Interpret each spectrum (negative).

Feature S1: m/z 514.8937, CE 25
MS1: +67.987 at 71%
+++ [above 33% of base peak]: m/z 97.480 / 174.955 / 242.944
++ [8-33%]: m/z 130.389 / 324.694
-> Likely inorganic or metal-containing ion. This scan alone may not settle the call. Confidence 0.78. Eluted at 682 s.

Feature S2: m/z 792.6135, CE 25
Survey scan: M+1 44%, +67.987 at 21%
+++ [above 33% of base peak]: m/z 255.233 [C16H31O2-] / 732.591 [C41H83NO7P- (loss of C2H4O2)]
++ [8-33%]: m/z 283.264 [C18H35O2-] / 494.362 [C25H53NO6P-]
+ [below 8%]: m/z 476.352
-> Tentatively the lipid PC O-34:0 (C42H86NO7P, [M+HCOO]-). Confidence 0.68. Eluted at 683 s.

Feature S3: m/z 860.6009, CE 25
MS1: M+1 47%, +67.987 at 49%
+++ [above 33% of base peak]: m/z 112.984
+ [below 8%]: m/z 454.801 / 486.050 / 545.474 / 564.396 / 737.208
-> Ion formula C44H88NNaO11P-; adduct and structure open. This ion alone may not settle the call. Eluted at 683 s.

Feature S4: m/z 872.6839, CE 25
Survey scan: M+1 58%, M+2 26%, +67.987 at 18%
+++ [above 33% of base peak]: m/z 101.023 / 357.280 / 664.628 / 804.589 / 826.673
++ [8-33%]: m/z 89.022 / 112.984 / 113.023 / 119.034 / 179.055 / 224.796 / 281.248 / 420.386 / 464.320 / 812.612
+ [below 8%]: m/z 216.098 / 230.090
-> Likely the lipid HexCer 42:1;O3 (C48H93NO9, [M+HCOO]-). Eluted at 684 s.

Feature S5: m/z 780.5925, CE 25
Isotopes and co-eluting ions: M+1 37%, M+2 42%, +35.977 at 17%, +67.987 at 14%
+++ [above 33% of base peak]: m/z 331.265 [C22H35O2-]
++ [8-33%]: m/z 780.590 [C45H83NO7P- precursor]
+ [below 8%]: m/z 258.053 [C10H13NO5P-] / 296.029 / 307.937 / 333.271 / 450.687 / 545.939 / 661.882
-> C45H83NO7P-; most likely C45H84NO7P as [M-H]-. No structure assigned. This scan alone may not settle the call. Confidence 0.75. Eluted at 684 s.

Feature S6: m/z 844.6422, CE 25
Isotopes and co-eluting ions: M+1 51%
+++ [above 33% of base peak]: m/z 281.248 [C18H33O2-] / 309.280 [C20H37O2-] / 580.617 / 784.629
++ [8-33%]: m/z 96.958 / 96.968 / 395.986 / 643.044 / 721.295
-> Ion formula C47H91NO9P-; adduct and structure open. This scan alone may not settle the call. Confidence 0.94. Eluted at 684 s.

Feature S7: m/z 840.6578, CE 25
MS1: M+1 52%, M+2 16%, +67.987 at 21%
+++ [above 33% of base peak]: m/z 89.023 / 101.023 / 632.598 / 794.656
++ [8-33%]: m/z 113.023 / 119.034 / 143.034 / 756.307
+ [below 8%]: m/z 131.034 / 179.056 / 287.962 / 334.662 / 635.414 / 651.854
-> C48H90NO10-; most likely C47H89NO8 as [M+HCOO]-. No structure assigned. Eluted at 685 s.

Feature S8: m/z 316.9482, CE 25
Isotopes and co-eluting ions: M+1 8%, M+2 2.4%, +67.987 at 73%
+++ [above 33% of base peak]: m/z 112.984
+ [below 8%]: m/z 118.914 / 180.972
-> Likely inorganic or metal-containing ion. Confidence 0.65. Eluted at 685 s.

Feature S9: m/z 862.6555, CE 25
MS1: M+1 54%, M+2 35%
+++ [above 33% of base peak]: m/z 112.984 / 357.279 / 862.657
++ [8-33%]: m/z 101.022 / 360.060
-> Tentative composition C47H93NO10P-. This scan alone may not settle the call. Much of the strong signal is not assigned to this ion. Eluted at 685 s.

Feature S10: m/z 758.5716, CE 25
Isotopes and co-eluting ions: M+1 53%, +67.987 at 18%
+++ [above 33% of base peak]: m/z 281.249 [C18H33O2-] / 283.265 [C18H35O2-] / 295.265 [C19H35O2-]
++ [8-33%]: m/z 297.280 [C19H37O2-] / 309.281 / 758.582
+ [below 8%]: m/z 576.872 / 631.652 / 634.789
-> C42H81NO8P-; most likely C42H82NO8P as [M-H]-. No structure assigned. Confidence 0.95. Eluted at 685 s.

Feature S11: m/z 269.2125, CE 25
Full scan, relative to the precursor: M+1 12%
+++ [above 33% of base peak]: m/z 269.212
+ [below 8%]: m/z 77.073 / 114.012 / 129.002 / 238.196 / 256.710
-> Tentative composition C16H29O3-. This scan alone may not settle the call. Eluted at 685 s.

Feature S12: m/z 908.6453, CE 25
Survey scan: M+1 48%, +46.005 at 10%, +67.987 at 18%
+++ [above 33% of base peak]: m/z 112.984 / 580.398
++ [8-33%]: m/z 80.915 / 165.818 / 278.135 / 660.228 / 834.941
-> Tentative composition C49H91NNaO12-. This ion alone may not settle the call. Much of the strong signal is not assigned to this ion. Eluted at 686 s.

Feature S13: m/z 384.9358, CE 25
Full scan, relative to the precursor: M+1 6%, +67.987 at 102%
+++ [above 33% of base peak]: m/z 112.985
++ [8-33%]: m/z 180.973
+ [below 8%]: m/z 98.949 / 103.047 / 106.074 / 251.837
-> Likely inorganic or metal-containing ion. Confidence 0.65. Eluted at 686 s.

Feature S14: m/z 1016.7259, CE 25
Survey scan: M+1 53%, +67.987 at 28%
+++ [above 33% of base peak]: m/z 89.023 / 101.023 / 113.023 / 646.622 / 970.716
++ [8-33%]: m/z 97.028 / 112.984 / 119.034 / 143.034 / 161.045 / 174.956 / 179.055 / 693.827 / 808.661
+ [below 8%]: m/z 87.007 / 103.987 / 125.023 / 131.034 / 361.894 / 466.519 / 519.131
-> Tentative composition C55H102NO15-. This ion alone may not settle the call. Eluted at 686 s.

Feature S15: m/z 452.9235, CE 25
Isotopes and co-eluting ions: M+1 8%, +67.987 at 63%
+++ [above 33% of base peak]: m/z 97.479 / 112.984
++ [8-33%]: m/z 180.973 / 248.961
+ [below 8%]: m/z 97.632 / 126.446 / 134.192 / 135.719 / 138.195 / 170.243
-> Likely inorganic or metal-containing ion. Confidence 0.80. Eluted at 687 s.

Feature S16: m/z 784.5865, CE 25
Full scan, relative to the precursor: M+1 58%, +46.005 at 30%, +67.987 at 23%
+++ [above 33% of base peak]: m/z 281.249 [C18H33O2-]
++ [8-33%]: m/z 77.959 / 110.004 / 309.279 [C20H37O2-] / 323.295 [C21H39O2-] / 354.842 / 580.633 / 580.715 / 784.587 [C44H83NO8P- precursor]
-> C44H83NO8P-; most likely C44H84NO8P as [M-H]-. No structure assigned. Confidence 0.75. Eluted at 687 s.
Possible structures for C44H84NO8P [M-H]- (probability): CCCCCCC=CCCCCCCCCCCCC(=O)OC(COC(=O)CCCCCCCC=CCCCCCCCC)COP(=O)(O)OCCNC, p=0.17 | CCCCCCC=CCCCCCCCCCCCC(=O)OC(COC(=O)CCCCCCCCCC=CCCCCCC)COP(=O)(O)OCCNC, p=0.14 | something else, p=0.69

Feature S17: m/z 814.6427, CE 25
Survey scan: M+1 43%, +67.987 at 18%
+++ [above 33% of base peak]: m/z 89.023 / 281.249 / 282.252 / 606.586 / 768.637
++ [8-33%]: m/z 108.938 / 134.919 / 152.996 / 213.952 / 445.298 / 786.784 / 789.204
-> Ion formula C46H88NO10-; adduct and structure open. This scan alone may not settle the call. Eluted at 688 s.

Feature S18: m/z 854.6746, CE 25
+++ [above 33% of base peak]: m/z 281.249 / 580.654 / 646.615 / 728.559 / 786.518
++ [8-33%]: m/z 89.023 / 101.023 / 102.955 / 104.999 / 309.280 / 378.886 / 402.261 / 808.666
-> Ion formula C49H92NO10-; adduct and structure open. The spectrum may be mixed. Eluted at 689 s.

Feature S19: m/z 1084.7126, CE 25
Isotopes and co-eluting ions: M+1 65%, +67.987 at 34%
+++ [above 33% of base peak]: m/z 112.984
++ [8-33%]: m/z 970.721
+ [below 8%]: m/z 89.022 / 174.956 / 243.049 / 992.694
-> Ion formula C56H101F3NO15-; adduct and structure open. This ion alone may not settle the call. Eluted at 690 s.

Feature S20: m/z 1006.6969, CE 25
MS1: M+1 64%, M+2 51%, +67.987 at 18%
+++ [above 33% of base peak]: m/z 970.718 [C54H100NO13- (loss of HCl)] / 1006.693 [C54H101ClNO13- precursor]
++ [8-33%]: m/z 89.022 / 101.023 / 107.861 / 113.023 / 119.034 [C4H7O4-] / 161.045 [C6H9O5-] / 164.927 / 179.055 [C6H11O6-] / 408.832 / 646.609 / 710.912 / 808.679 [C46H95ClNO7-]
+ [below 8%]: m/z 138.896 / 139.848 / 139.873 / 405.069
-> C54H101ClNO13-; most likely C54H101NO13 as [M+Cl]-. No structure assigned. Confidence 0.85. Eluted at 690 s.

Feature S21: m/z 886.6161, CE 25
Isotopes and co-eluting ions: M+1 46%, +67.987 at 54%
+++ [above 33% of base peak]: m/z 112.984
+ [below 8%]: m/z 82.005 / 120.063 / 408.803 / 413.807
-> Ion formula C46H90NNaO11P-; adduct and structure open. This ion alone may not settle the call. Eluted at 690 s.

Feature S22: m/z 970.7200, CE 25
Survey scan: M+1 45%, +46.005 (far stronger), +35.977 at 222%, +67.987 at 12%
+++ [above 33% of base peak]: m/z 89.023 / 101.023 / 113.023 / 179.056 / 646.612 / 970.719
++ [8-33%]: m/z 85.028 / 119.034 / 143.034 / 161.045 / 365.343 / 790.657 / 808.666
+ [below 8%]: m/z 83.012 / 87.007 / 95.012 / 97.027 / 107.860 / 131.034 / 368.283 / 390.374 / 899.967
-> Ion formula C54H100NO13-; adduct and structure open. Eluted at 690 s.

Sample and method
Sample origin: Homo sapiens
Acquired on: Thermo Q Exactive Orbitrap
Run details: blank injection
Sample metadata: extract: methanol-chloroform lipid extraction; strain: RCC4; method: negative ion mode; material: renal cancer cells; genotype: control shRNA (shNC); medium: DMEM with 10% fetal bovine serum
Project: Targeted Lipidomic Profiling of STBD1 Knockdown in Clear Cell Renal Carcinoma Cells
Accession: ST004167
